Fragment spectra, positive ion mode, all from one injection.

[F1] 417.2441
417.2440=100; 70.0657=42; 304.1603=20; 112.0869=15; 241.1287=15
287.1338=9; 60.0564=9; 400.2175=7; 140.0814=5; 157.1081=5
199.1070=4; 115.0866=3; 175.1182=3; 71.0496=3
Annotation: [M+H]+ of C17H32N6O6; a weak lead is Arg-Glu-Ile, CCC(C)C(NC(=O)C(CCC(=O)O)NC(=O)C(N)CCCN=C(N)N)C(=O)O or something close to it. Class: Polypeptides. Estimated probability 0.52. Elutes at 0.7 min.
Structure candidates for C17H32N6O6 [M+H]+, most likely first: Arg-Glu-Ile, CCC(C)C(NC(=O)C(CCC(=O)O)NC(=O)C(N)CCCN=C(N)N)C(=O)O (0.18) | Arg-Glu-Leu, CC(C)CC(NC(=O)C(CCC(=O)O)NC(=O)C(N)CCCN=C(N)N)C(=O)O (0.11) | other (0.71)

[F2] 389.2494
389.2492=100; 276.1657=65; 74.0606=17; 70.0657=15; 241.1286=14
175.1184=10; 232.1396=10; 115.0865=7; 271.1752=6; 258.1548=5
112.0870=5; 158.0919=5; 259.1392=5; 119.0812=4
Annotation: Main product ions: 276.1657 C10H22N5O4+, 74.0606 C3H8NO+. [M+H]+ of C16H32N6O5; a weak lead is threonylisoleucylarginine, CCC(C)C(NC(=O)C(N)C(C)O)C(=O)NC(CCCN=C(N)N)C(=O)O or something close to it. Class: Polypeptides. Estimated probability 0.51. Elutes at 0.7 min.

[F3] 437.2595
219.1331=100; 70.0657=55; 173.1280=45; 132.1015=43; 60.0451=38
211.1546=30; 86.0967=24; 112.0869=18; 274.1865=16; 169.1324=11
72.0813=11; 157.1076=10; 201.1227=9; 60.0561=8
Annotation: [2M+H]+ of C9H18N2O4; a weak lead is Serylleucine, CC(C)CC(NC(=O)C(N)CO)C(=O)O or something close to it. Another ion of the same compound would help confirm this. Estimated probability 0.57. Elutes at 0.7 min.

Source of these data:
MS platform: Q Exactive Focus
Preparation in this study: UHPLC-HRMS on a Q Exactive Focus in positive ionisation mode.
Sample metadata: method: UHPLC-HRMS Q Exactive Focus positive mode; run type: medium control
Project: PA M1 PA14 dataset workshop material
Keywords: workshop, pseudomonas aeruginosa
